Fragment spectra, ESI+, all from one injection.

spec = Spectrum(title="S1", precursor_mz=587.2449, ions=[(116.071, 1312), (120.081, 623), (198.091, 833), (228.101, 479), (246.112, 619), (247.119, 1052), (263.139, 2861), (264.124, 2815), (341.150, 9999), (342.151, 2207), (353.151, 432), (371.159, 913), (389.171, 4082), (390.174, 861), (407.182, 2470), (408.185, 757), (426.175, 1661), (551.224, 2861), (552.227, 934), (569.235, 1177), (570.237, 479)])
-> Best ion formula, uncertain: C26H39N2O13+. (p = 0.61). Observed at 182 s.
Peak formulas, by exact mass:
- 116.071: C5H10NO2+
- 120.081: C8H10N+
- 198.091: C13H12NO+
- 228.101: C14H14NO2+
- 246.112: C14H16NO3+
- 247.119: C14H17NO3+•
- 263.139: C14H19N2O3+
- 264.124: C14H18NO4+
- 389.171: C20H25N2O6+
- 407.182: C20H27N2O7+
- 426.175: C20H28NO9+
- 551.224: C26H35N2O11+ loss of 2 H2O
- 569.235: C26H37N2O12+ loss of H2O

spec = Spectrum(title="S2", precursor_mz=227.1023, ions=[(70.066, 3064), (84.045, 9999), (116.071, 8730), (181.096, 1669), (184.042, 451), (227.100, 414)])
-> The ion is C10H15N2O4+. Likely class: Carboxylic acids and derivatives. This scan alone may not settle the call. (p = 0.98). Observed at 35 s.
Peak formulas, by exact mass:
- 84.045: C4H6NO+
- 116.071: C5H10NO2+
- 181.096: C9H13N2O2+ loss of CH2O2
- 227.100: C10H15N2O4+ (precursor)

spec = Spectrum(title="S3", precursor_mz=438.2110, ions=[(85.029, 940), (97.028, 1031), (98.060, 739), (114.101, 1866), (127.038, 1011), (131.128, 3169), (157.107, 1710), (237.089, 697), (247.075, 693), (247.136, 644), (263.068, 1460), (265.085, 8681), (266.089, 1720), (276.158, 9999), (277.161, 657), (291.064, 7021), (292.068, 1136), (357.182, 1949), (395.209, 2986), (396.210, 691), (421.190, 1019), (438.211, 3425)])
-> Best ion formula, uncertain: C20H33NNaO8+. Another ion of the same compound would help confirm this. Some main peaks are unassigned, so the spectrum may be mixed. Observed at 190 s.

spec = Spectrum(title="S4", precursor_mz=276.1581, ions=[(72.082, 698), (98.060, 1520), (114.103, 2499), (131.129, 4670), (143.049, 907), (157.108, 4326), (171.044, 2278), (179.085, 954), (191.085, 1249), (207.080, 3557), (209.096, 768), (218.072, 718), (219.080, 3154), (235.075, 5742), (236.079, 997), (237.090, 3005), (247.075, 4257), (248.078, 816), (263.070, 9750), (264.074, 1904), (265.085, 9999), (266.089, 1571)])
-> Fragments with one fitting formula: 131.129 C5H15N4+. Observed at 210 s.

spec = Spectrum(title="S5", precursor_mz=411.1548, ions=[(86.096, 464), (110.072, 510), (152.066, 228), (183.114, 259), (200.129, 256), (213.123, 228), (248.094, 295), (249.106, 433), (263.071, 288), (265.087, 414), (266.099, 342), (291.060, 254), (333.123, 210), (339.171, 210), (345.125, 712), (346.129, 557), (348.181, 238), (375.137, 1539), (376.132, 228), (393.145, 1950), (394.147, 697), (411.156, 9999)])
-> Ion C22H23N2O6+, likely [M+H]+ of C22H22N2O6; structure open. (p = 0.74). Observed at 196 s.
Peak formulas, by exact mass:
- 86.096: C5H12N+
- 213.123: C10H17N2O3+
- 248.094: C16H12N2O+•
- 263.071: C17H11O3+
- 265.087: C17H13O3+
- 291.060: C13H11N2O6+
- 333.123: C20H17N2O3+ loss of C2H6O3
- 339.171: C20H23N2O3+ loss of C2O3
- 345.125: C21H17N2O3+ loss of CH6O3
- 346.129: C18H20NO6+ loss of C4H3N
- 393.145: C22H21N2O5+ loss of H2O
- 411.156: C22H23N2O6+ (precursor)

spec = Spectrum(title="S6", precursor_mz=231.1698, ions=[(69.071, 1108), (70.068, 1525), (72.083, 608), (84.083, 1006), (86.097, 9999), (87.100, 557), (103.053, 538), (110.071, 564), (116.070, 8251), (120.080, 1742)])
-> [M+H]+ of C11H22N2O3; a weak lead is H-Ile-Val-OH, CCC(C)C(N)C(=O)NC(C(=O)O)C(C)C or something close to it. Likely class: Carboxylic acids and derivatives. (p = 0.59). Observed at 46 s.
Candidates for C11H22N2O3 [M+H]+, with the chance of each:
- H-Ile-Val-OH, CCC(C)C(N)C(=O)NC(C(=O)O)C(C)C 0.11
- Leucylvaline, CC(C)CC(N)C(=O)NC(C(=O)O)C(C)C 0.09
- other 0.80
Peak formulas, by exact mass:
- 86.097: C5H12N+
- 103.053: C8H7+
- 116.070: C5H10NO2+
- 120.080: C8H10N+

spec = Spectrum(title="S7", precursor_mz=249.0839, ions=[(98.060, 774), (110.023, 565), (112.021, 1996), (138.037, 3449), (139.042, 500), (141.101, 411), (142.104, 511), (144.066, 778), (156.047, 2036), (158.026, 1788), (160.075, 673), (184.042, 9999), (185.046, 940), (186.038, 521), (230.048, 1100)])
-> The ion is C10H14N2NaO4+. Another ion of the same compound would help confirm this. Some main peaks are unassigned, so the spectrum may be mixed. Observed at 36 s.

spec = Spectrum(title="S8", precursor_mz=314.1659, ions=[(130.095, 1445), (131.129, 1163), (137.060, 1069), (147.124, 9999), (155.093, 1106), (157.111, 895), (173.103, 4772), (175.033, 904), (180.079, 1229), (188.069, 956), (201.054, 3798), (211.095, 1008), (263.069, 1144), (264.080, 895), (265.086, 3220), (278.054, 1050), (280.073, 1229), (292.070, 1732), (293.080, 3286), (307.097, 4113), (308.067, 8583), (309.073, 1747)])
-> Fragments with one fitting formula: 147.124 C5H15N4O+, 131.129 C5H15N4+. Observed at 207 s.

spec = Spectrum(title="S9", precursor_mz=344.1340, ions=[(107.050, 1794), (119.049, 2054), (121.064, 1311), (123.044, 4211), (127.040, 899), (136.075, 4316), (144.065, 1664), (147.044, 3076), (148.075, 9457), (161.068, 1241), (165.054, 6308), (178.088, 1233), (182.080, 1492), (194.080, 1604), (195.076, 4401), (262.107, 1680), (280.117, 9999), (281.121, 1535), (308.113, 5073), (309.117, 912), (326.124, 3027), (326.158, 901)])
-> Likely N-Fructosyl tyrosine, O=C(O)C(Cc1ccc(O)cc1)NCC1(O)OC(CO)C(O)C1O or a close isomer (C15H21NO8, [M+H]+). Likely class: Carboxylic acids and derivatives. (p = 0.79). Observed at 22 s.
Candidates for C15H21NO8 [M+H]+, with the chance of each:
- N-(1-deoxy-fructopyranos-1-yl)-tyrosine betaine, O=C(O)C(Cc1ccc(O)cc1)NCC1(O)OCC(O)C(O)C1O 0.16
- N-Fructosyl tyrosine, O=C(O)C(Cc1ccc(O)cc1)NCC1(O)OC(CO)C(O)C1O 0.16
- O=C(O)C(Cc1ccc(O)cc1)NCC(=O)C(O)C(O)C(O)CO 0.04
- other 0.64
Peak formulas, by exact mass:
- 107.050: C7H7O+
- 119.049: C8H7O+
- 121.064: C8H9O+
- 123.044: C7H7O2+
- 136.075: C8H10NO+
- 144.065: C6H10NO3+
- 147.044: C9H7O2+
- 148.075: C9H10NO+
- 165.054: C9H9O3+
- 182.080: C9H12NO3+
- 194.080: C10H12NO3+
- 262.107: C14H16NO4+ loss of CH6O4
- 280.117: C14H18NO5+ loss of CH2O2 + H2O
- 308.113: C15H18NO6+ loss of 2 H2O
- 326.124: C15H20NO7+ loss of H2O

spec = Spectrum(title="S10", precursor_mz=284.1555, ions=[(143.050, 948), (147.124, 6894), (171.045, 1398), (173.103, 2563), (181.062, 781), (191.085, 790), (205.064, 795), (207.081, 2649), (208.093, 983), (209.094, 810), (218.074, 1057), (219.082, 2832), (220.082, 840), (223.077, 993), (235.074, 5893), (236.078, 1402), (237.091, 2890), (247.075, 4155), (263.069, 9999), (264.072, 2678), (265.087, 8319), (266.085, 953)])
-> Fragments with one fitting formula: 147.124 C5H15N4O+. Observed at 206 s.

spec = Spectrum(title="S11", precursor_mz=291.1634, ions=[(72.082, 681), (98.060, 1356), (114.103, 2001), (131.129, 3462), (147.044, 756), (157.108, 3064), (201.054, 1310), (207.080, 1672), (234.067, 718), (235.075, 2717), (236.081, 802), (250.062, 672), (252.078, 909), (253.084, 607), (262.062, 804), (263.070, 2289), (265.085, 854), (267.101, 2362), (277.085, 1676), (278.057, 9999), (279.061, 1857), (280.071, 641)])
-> Fragments with one fitting formula: 131.129 C5H15N4+. Observed at 210 s.

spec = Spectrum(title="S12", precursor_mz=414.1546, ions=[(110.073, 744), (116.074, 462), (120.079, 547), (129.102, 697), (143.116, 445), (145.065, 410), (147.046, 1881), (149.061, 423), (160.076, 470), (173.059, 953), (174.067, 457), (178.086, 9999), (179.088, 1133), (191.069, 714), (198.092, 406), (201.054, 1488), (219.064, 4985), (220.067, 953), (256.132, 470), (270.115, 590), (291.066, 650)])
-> Best ion formula, uncertain: C22H24NO7+. (p = 0.88). Observed at 193 s.
Peak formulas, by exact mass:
- 145.065: C10H9O+
- 149.061: C9H9O2+
- 160.076: C10H10NO+
- 173.059: C11H9O2+
- 178.086: C10H12NO2+
- 198.092: C13H12NO+
- 201.054: C12H9O3+
- 219.064: C12H11O4+
- 256.132: C16H18NO2+

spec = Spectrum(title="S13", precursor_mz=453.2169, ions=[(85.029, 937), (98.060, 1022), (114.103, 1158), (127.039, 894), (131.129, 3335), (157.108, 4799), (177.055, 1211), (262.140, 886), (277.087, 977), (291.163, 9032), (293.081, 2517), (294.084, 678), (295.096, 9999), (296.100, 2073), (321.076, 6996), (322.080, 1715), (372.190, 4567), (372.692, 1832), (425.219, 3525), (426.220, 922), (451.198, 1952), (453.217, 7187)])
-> Neutral losses: C6H10O5 to 291.163. Fragments with one fitting formula: 157.108 C6H13N4O+, 131.129 C5H15N4+, 85.029 C4H5O2+. Observed at 185 s.

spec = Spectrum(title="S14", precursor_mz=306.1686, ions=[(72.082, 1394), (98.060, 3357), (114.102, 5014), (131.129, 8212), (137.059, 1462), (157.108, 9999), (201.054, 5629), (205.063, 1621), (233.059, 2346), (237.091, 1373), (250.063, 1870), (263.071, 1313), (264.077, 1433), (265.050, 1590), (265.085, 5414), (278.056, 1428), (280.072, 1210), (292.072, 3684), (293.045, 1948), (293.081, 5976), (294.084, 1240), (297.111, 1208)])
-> Best ion formula, uncertain: C15H25NNaO4+. Another ion of the same compound would help confirm this. Some main peaks are unassigned, so the spectrum may be mixed. Observed at 213 s.

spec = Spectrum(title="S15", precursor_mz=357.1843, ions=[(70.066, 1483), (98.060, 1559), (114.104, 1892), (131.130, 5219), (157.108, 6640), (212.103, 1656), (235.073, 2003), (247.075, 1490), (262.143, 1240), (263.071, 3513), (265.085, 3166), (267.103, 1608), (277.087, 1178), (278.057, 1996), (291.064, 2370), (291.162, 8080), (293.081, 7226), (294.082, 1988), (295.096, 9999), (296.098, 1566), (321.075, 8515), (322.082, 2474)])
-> Fragments with one fitting formula: 157.108 C6H13N4O+, 131.130 C5H15N4+. Observed at 197 s.

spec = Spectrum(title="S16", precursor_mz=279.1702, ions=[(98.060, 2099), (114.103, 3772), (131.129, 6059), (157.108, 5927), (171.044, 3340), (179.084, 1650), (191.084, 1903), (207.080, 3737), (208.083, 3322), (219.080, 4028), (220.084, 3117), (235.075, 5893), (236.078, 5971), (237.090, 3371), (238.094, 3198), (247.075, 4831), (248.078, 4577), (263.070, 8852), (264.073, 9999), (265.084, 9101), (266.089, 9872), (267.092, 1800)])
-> The ion is C15H23N2O3+. This scan alone may not settle the call. Some main peaks are unassigned, so the spectrum may be mixed. Observed at 209 s.

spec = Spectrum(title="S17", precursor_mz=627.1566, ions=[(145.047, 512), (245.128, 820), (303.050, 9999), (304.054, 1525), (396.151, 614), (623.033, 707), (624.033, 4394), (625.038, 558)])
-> The ion is C27H31O17+. This scan alone may not settle the call. (p = 0.91). Observed at 219 s.
Peak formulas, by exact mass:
- 303.050: C15H11O7+

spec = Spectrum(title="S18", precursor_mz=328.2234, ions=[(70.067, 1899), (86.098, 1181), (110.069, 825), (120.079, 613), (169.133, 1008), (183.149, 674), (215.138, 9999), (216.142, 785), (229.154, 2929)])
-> [M+H]+ of C16H29N3O4; a weak lead is CCC(C)C(NC(=O)C1CCCN1C(=O)C(N)C(C)C)C(=O)O or something close to it. (p = 0.53). Observed at 177 s.
Candidates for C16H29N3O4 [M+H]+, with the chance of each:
- Ile-Pro-Val, CCC(C)C(N)C(=O)N1CCCC1C(=O)NC(C(=O)O)C(C)C 0.29
- Leu-Pro-Val, CC(C)CC(N)C(=O)N1CCCC1C(=O)NC(C(=O)O)C(C)C 0.10
- CCC(C)C(NC(=O)C1CCCN1C(=O)C(N)C(C)C)C(=O)O 0.03
- other 0.58
Peak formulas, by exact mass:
- 169.133: C9H17N2O+
- 183.149: C10H19N2O+
- 215.138: C10H19N2O3+
- 229.154: C11H21N2O3+ loss of C5H9NO

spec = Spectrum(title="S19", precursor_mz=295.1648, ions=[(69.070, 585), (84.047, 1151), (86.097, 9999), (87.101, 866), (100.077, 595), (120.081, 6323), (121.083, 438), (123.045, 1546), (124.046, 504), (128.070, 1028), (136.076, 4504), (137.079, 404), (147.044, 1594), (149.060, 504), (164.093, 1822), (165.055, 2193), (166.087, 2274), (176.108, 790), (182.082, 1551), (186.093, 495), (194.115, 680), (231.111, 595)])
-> Ion C15H23N2O4+, likely [M+H]+ of C15H22N2O4; structure open. Likely class: Carboxylic acids and derivatives. (p = 0.94). Observed at 61 s.
Candidates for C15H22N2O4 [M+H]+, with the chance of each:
- H-Leu-Tyr-OH, CC(C)CC(N)C(=O)NC(Cc1ccc(O)cc1)C(=O)O 0.19
- Ile-Tyr, CCC(C)C(N)C(=O)NC(Cc1ccc(O)cc1)C(=O)O 0.06
- other 0.75
Peak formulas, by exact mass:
- 69.070: C5H9+
- 86.097: C5H12N+
- 100.077: C5H10NO+
- 120.081: C8H10N+
- 123.045: C7H7O2+
- 128.070: C6H10NO2+
- 136.076: C8H10NO+
- 147.044: C9H7O2+
- 149.060: C9H9O2+
- 164.093: C9H12N2O+•
- 165.055: C9H9O3+
- 166.087: C9H12NO2+
- 182.082: C9H12NO3+

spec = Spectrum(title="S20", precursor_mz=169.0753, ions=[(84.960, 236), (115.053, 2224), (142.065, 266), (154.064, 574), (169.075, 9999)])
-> Ion C11H9N2+, likely [M+H]+ of C11H8N2; structure open. (p = 0.88). Observed at 178 s.
Candidates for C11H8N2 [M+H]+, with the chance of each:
- Norharman, c1ccc2c(c1)[nH]c1cnccc12 0.10
- Carboline, c1ccc2c(c1)[nH]c1ncccc12 0.06
- other 0.84
Peak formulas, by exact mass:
- 115.053: C9H7+ loss of C2H2N2
- 142.065: C10H8N+ loss of HCN
- 169.075: C11H9N2+ (precursor)

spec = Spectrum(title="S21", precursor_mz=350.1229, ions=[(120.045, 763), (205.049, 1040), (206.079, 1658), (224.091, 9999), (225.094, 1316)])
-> Ion C17H20NO7+, likely [M+H]+ of C17H19NO7; structure open. (p = 0.83). Observed at 78 s.
Peak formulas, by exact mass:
- 120.045: C7H6NO+
- 205.049: C11H9O4+
- 224.091: C11H14NO4+

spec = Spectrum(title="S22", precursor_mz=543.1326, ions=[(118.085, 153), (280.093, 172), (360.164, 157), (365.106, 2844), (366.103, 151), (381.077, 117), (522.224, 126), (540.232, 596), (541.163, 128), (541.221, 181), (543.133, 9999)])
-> Ion C21H28NaO15+, likely [M+Na]+ of C21H28O15; structure open. This scan alone may not settle the call. (p = 0.84). Observed at 14 s.
Peak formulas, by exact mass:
- 381.077: C15H18NaO10+
- 543.133: C21H28NaO15+ (precursor)

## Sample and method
Source given for the study: food metagenome
Mass spectrometer: maXis
Food category: beverage_alcoholic
Material: beverage
Extract: ethanol-water (9:1)
Setting: liquid
Method: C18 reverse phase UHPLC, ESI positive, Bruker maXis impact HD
Study: GFOP - Food - Beverage - Data set 1
Accession: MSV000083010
